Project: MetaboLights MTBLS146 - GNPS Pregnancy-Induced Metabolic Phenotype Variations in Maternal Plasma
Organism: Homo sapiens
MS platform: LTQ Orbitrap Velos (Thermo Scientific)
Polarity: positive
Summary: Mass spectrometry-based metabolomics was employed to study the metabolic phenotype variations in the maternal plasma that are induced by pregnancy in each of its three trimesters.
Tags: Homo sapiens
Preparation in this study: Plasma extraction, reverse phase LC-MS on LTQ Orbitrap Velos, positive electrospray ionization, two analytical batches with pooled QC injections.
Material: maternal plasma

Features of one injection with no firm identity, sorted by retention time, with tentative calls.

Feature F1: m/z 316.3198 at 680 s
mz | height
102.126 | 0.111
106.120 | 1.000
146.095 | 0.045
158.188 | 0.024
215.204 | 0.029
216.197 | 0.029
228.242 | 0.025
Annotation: Best ion formula, uncertain: C19H42NO2+. A better scan would help confirm this. Much of the strong signal is not assigned to this ion.

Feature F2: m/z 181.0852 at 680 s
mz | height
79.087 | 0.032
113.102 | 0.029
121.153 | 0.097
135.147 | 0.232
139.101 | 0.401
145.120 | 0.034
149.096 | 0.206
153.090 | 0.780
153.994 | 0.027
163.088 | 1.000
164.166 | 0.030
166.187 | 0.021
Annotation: Neutral losses: CO to 153.090. Best ion formula, uncertain: C10H13O3+. A better scan would help confirm this. Much of the strong signal is not assigned to this ion.

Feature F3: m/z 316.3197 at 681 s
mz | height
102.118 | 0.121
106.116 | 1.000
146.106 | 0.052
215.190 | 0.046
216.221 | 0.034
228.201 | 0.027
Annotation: Best ion formula, uncertain: C19H42NO2+. A better scan would help confirm this. Much of the strong signal is not assigned to this ion.

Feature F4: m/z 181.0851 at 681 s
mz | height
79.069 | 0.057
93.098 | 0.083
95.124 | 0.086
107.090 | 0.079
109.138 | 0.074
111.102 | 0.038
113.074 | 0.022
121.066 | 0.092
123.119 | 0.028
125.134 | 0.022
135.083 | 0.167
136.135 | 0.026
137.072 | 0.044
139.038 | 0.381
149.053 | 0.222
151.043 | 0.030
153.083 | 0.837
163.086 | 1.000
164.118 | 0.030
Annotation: Neutral losses: C3H6 to 139.038. Best ion formula, uncertain: C10H13O3+. A better scan would help confirm this. Much of the strong signal is not assigned to this ion.

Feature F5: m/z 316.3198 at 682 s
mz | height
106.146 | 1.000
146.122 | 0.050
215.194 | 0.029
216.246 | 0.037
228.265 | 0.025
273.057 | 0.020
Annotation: Best ion formula, uncertain: C19H42NO2+. A better scan would help confirm this. Much of the strong signal is not assigned to this ion.

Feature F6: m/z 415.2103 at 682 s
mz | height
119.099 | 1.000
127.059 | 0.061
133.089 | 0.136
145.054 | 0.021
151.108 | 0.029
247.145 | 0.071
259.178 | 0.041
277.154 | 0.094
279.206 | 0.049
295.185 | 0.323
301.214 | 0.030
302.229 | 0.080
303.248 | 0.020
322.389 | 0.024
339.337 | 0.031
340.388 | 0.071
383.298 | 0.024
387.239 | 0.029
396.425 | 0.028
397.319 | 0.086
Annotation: Best ion formula, uncertain: C22H32NaO6+. A better scan would help confirm this. Much of the strong signal is not assigned to this ion.

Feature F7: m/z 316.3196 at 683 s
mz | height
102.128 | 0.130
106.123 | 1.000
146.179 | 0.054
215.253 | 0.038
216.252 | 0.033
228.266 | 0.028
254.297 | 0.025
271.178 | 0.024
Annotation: Best ion formula, uncertain: C19H42NO2+. A better scan would help confirm this. Much of the strong signal is not assigned to this ion.

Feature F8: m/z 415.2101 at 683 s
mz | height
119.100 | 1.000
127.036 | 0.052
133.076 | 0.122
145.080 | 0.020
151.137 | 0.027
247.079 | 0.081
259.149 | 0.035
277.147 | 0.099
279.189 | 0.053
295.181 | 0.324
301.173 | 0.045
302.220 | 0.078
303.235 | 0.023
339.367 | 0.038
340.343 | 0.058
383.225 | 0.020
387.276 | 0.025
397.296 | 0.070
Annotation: Best ion formula, uncertain: C22H32NaO6+. A better scan would help confirm this. Much of the strong signal is not assigned to this ion.

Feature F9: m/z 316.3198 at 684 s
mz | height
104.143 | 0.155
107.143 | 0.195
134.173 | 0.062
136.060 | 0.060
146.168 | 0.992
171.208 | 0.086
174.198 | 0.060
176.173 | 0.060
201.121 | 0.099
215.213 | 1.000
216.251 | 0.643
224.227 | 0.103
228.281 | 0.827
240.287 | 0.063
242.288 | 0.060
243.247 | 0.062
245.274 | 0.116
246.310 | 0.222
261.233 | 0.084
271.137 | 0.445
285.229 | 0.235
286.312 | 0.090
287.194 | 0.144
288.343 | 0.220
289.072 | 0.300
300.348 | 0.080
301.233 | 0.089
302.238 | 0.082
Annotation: Best ion formula, uncertain: C19H42NO2+. A better scan would help confirm this. Much of the strong signal is not assigned to this ion.

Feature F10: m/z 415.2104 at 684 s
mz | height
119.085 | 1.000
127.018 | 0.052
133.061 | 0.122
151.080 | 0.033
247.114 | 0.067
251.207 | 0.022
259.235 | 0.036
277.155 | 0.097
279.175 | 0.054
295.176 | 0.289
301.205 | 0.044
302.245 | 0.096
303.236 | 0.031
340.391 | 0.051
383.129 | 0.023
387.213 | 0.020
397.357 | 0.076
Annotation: Best ion formula, uncertain: C24H31O6+. Estimated probability 0.57.
Ranked candidates for C24H30O6 [M+H]+: 0.11 Dimethyldibenzylidene sorbitol, Cc1ccc(C2OC3COC(c4ccc(C)c(C)c4)OC3C(C(O)CO)O2)cc1C | 0.89 other

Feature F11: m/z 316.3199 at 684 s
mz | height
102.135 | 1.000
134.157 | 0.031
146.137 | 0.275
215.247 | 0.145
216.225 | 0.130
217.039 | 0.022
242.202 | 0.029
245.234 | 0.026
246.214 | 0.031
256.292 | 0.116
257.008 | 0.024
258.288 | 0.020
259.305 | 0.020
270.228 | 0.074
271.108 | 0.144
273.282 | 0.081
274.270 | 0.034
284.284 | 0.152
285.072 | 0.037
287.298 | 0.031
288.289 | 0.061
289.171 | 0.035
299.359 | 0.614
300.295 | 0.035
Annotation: Best ion formula, uncertain: C19H42NO2+. A better scan would help confirm this. Much of the strong signal is not assigned to this ion.

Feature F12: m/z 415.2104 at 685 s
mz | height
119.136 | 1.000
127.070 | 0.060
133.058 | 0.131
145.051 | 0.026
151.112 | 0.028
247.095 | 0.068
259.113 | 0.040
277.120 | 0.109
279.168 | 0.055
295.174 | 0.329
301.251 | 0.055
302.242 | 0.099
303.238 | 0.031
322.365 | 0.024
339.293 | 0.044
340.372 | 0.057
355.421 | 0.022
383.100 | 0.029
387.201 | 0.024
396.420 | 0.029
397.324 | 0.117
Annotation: Best ion formula, uncertain: C22H32NaO6+. A better scan would help confirm this. Much of the strong signal is not assigned to this ion.

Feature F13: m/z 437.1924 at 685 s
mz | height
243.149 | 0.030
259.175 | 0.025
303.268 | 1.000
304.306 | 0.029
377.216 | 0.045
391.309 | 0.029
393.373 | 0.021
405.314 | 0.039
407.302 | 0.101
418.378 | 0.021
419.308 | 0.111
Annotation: Best ion formula, uncertain: C24H30NaO6+. This ion alone may not settle the call. Much of the strong signal is not assigned to this ion.

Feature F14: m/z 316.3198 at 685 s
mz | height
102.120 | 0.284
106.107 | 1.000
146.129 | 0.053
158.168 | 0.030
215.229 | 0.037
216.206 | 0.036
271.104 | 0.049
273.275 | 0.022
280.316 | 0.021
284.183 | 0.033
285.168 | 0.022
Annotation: Best ion formula, uncertain: C19H42NO2+. A better scan would help confirm this. Much of the strong signal is not assigned to this ion.

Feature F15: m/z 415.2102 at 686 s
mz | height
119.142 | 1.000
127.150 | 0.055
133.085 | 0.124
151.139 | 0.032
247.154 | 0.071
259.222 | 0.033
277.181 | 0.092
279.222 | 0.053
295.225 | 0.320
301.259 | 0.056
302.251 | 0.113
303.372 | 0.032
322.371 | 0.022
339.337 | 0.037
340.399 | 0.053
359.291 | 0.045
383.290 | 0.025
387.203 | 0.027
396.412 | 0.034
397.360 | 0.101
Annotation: Best ion formula, uncertain: C22H32NaO6+. A better scan would help confirm this. Much of the strong signal is not assigned to this ion.

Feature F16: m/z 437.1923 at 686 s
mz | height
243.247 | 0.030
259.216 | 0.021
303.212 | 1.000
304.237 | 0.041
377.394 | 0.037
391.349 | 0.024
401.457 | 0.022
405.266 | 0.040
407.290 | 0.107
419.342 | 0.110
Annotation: Best ion formula, uncertain: C24H30NaO6+. This ion alone may not settle the call. Estimated probability 0.75.

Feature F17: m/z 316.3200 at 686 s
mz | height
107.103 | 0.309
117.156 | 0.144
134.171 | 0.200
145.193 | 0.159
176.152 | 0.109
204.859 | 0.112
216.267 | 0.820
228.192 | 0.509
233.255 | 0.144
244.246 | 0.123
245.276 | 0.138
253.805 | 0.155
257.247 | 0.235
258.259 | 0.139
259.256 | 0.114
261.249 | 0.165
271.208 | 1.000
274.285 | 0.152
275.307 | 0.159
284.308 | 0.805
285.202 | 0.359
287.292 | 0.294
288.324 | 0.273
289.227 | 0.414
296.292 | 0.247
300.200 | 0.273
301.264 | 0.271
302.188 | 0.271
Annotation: Neutral losses: CO to 288.324, C3H9N to 257.247. Best ion formula, uncertain: C19H42NO2+. A better scan would help confirm this. Much of the strong signal is not assigned to this ion.

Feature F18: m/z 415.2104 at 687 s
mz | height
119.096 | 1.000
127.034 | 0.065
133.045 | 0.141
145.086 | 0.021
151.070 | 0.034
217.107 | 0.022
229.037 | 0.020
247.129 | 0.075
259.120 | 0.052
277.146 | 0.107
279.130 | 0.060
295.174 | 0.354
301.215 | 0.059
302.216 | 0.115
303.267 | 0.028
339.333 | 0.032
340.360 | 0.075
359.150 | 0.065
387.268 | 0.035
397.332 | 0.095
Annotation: Best ion formula, uncertain: C24H31O6+. A better scan would help confirm this. Much of the strong signal is not assigned to this ion.

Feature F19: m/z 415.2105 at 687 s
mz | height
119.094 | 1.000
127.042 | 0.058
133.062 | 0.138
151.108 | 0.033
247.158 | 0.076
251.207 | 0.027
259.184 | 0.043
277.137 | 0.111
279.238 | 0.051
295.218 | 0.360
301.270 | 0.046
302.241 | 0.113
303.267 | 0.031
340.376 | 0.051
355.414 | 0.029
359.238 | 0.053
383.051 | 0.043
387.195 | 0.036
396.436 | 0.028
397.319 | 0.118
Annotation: Best ion formula, uncertain: C24H31O6+. A better scan would help confirm this. Much of the strong signal is not assigned to this ion.
